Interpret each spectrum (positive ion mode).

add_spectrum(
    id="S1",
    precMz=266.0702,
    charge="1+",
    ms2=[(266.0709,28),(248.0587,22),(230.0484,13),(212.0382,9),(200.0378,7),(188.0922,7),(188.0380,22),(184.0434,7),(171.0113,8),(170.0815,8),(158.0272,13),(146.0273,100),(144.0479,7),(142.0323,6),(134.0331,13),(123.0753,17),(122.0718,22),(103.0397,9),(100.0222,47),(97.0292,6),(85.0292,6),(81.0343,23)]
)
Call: Precursor loses 2 H2O to 230.0484. Formula candidates: C9H16NO6S+ (84% of fragment height). Top candidate: [M+H]+ of C9H15NO6S. Assuming C9H16NO6S+: fragment formulas: 248.0587 C9H14NO5S+, 188.0380 C7H10NO3S+, 158.0272 C6H8NO2S+, 146.0273 C5H8NO2S+, 100.0222 C4H6NS+, 81.0343 C5H5O+. It comes off at 0.4 min.

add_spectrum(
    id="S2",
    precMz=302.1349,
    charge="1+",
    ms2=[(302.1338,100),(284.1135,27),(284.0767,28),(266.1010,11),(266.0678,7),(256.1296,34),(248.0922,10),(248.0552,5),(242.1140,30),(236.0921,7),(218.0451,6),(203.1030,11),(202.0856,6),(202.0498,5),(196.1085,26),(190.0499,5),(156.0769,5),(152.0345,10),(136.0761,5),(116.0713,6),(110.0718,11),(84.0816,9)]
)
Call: Precursor loses CH2O2 to 256.1296, C2H4O2 to 242.1140, C6H10O4 to 156.0769. Small ions: 156.0769 C6H10N3O2+, 136.0761 C8H10NO+, 116.0713 C5H10NO2+, 84.0816 C5H10N+. It comes off at 0.4 min.

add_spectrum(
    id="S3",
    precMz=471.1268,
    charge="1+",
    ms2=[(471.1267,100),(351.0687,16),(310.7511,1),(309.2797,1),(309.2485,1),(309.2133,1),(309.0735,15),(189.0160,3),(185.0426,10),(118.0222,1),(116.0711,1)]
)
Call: Precursor loses C6H10O5 to 309.0735. Peaks explained: 351.0687 C14H16NaO9+, 309.0735 C16H14NaO5+, 189.0160 C8H6NaO4+, 185.0426 C6H10NaO5+. [M+Na]+ of C22H24O10; a weak lead is Sakuranin, COc1cc2c(c(OC3OC(CO)C(O)C(O)C3O)c1)C(=O)CC(c1ccc(O)cc1)O2 or something close to it. Likely class: Flavonoids. Confidence 0.55. It comes off at 5.1 min.
Ranked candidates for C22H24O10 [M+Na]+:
Sakuranin, COc1cc2c(c(OC3OC(CO)C(O)C(O)C3O)c1)C(=O)CC(c1ccc(O)cc1)O2, p=0.55
COc1cc(OC2OC(CO)C(O)C(O)C2O)cc(O)c1C(=O)C=Cc1ccc(O)cc1, p=0.04
Puddumin A, COc1cc(OC2OC(CO)C(O)C(O)C2O)cc2c1C(=O)CC(c1ccc(O)cc1)O2, p=0.04
COc1cc(O)c(C(=O)C=Cc2ccc(O)cc2)c(OC2OC(CO)C(O)C(O)C2O)c1, p=0.04
something else, p=0.33

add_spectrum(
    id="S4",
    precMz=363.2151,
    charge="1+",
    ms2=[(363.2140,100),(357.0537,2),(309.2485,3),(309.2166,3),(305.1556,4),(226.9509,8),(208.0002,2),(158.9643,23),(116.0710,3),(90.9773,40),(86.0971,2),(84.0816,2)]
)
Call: Small ions: 116.0710 C5H10NO2+, 86.0971 C5H12N+, 84.0816 C5H10N+. It comes off at 3.4 min.

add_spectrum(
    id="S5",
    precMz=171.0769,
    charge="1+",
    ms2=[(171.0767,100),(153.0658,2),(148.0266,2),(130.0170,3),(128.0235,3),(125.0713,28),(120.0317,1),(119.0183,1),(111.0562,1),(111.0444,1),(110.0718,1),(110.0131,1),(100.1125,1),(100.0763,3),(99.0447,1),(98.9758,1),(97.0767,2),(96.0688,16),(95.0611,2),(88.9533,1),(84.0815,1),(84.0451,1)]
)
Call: Precursor loses CH2O2 to 125.0713. Assigned ions: 125.0713 C6H9N2O+, 100.0763 C5H10NO+. [M+H]+ of C7H10N2O3; best candidate, uncertain: 1-methyl-5-imidazolelactic acid, Cn1cncc1CC(O)C(=O)O. Likely class: Azoles. Confidence 0.62. It comes off at 0.4 min.
Ranked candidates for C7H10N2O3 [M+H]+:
1-methyl-5-imidazolelactic acid, Cn1cncc1CC(O)C(=O)O, p=0.62
something else, p=0.38

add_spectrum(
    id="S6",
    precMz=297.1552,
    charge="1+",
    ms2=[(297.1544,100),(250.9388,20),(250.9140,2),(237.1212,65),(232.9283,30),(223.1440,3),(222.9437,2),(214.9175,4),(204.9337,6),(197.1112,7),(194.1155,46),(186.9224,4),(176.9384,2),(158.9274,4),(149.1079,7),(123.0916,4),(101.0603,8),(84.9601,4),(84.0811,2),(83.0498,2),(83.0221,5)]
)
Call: Best ion formula, uncertain: C12H25O8+. The call may need more than this one scan. It comes off at 3.9 min.

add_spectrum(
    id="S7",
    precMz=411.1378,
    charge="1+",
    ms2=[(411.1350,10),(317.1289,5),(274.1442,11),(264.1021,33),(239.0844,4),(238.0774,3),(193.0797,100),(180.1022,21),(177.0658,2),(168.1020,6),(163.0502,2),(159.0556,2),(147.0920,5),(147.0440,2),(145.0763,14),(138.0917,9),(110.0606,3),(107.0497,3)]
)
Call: Small ions: 145.0763 C9H9N2+, 138.0917 C8H12NO+. Formula candidates: C22H23N2O4S+ (94% of fragment height). Top candidate: [M+H]+ of C22H22N2O4S. It comes off at 4.6 min.

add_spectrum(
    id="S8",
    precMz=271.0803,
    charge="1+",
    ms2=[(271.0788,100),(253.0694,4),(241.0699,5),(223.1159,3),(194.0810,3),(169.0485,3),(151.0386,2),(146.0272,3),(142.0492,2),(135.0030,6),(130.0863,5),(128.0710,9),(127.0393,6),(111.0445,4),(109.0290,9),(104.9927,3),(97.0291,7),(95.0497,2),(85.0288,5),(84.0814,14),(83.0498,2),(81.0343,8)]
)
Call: Precursor loses H2O to 253.0694, CH2O to 241.0699. Small ions: 128.0710 C6H10NO2+, 127.0393 C6H7O3+, 111.0445 C6H7O2+, 109.0290 C6H5O2+, 97.0291 C5H5O2+, 85.0288 C4H5O2+, 84.0814 C5H10N+, 81.0343 C5H5O+. Formula candidates: C6H16N4O6P+ (83% of fragment height). It comes off at 0.4 min.

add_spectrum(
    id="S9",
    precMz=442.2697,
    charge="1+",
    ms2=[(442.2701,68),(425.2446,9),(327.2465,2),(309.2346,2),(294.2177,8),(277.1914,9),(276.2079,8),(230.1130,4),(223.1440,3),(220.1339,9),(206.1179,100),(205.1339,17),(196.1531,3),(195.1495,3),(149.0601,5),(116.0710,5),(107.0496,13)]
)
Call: Peaks explained: 425.2446 C25H33N2O4+, 277.1914 C16H25N2O2+, 220.1339 C13H18NO2+, 206.1179 C12H16NO2+, 205.1339 C12H17N2O+, 107.0496 C7H7O+. Ion C25H36N3O4+, likely [M+H]+ of C25H35N3O4; structure open. Confidence 0.85. It comes off at 4.1 min.
Ranked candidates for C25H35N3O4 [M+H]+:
NCCCCN(CCCNC(=O)CCc1ccc(O)cc1)C(=O)CCc1ccc(O)cc1 (in silico), p=0.11
O=C(CCc1ccc(O)cc1)NCCCCNCCCNC(=O)CCc1ccc(O)cc1 (in silico), p=0.05
something else, p=0.84

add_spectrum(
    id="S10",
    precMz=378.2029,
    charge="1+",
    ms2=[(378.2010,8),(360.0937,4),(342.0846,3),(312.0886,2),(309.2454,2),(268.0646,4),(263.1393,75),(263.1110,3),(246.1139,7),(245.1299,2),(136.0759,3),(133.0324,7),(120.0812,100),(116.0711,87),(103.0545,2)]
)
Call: Fragment formulas: 263.1393 C14H19N2O3+, 120.0812 C8H10N+, 116.0711 C5H10NO2+. Best ion formula, uncertain: C19H28N3O5+. Confidence 0.66. It comes off at 3.8 min.

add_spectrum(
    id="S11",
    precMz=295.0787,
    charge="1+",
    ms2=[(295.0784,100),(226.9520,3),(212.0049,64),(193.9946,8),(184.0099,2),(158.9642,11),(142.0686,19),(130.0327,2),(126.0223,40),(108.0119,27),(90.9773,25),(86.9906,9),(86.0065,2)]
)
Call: Peaks explained: 212.0049 C5H10NO4S2+, 126.0223 C2H8NO3S+, 108.0119 C2H6NO2S+. Ion C10H19N2O4S2+, likely [M+H]+ of C10H18N2O4S2; structure open. Confidence 0.72. It comes off at 3.5 min.
Ranked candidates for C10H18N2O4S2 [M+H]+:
CCC(C)C1=NC(C(=O)NCCS(=O)(=O)O)CS1, p=0.50
something else, p=0.50

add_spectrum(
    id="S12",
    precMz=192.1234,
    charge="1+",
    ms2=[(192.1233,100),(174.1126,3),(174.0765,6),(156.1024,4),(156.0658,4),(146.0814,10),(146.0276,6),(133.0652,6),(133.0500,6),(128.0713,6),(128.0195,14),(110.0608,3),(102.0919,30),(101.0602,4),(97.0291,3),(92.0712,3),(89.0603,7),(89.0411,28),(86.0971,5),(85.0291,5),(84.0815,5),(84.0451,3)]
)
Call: Precursor loses 2 H2O to 156.1024, C2H6O to 146.0814, C3H9N to 133.0500, C3H9NO2 to 101.0602. Main product ions: 146.0814 C6H12NO3+, 128.0713 C6H10NO2+, 102.0919 C5H12NO+, 89.0603 C4H9O2+. Ion C8H18NO4+, likely [M+H]+ of C8H17NO4; structure open. Confidence 0.83. It comes off at 0.4 min.

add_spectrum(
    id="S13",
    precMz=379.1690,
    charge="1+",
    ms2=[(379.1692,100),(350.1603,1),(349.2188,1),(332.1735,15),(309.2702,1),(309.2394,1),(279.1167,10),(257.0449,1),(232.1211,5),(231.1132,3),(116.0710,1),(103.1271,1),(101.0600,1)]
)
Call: Formula candidates: C19H27N2O4S+ (72% of fragment height). Top candidate: [M+H]+ of C19H26N2O4S. Assuming C19H27N2O4S+: peaks explained: 279.1167 C14H19N2O2S+, 231.1132 C13H15N2O2+, 116.0710 C5H10NO2+, 101.0600 C5H9O2+. It comes off at 4.3 min.

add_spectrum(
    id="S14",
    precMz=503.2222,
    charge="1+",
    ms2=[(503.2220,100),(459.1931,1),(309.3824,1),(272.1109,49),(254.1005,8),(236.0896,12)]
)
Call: Formula candidates: C20H36N2NaO11+ (84% of fragment height). It comes off at 0.7 min.

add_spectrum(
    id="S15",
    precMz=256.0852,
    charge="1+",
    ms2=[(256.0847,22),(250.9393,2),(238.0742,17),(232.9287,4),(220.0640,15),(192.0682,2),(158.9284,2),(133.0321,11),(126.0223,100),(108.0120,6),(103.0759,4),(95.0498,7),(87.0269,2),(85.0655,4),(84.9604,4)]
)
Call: Precursor loses H2O to 238.0742, 2 H2O to 220.0640. Peaks explained: 238.0742 C8H16NO5S+, 220.0640 C8H14NO4S+, 133.0321 C5H9O2S+, 126.0223 C2H8NO3S+, 108.0120 C2H6NO2S+, 95.0498 C6H7O+. [M+H]+ of C8H17NO6S, probably CC(C)(CO)C(O)C(=O)NCCS(=O)(=O)O. Likely class: Fatty Acyls. Confidence 0.73. It comes off at 0.6 min.
Ranked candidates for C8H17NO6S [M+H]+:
CC(C)(CO)C(O)C(=O)NCCS(=O)(=O)O, p=0.73
something else, p=0.27

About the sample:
Source: Mus musculus
Instrument: Q Exactive
Treatment: normal chow diet (control)
Extract: methanol-water (4:1)
Material: feces
Time: day 96
Health: healthy
Method: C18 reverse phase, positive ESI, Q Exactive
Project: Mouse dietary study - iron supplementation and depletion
Keywords: Dietary study, iron, metals
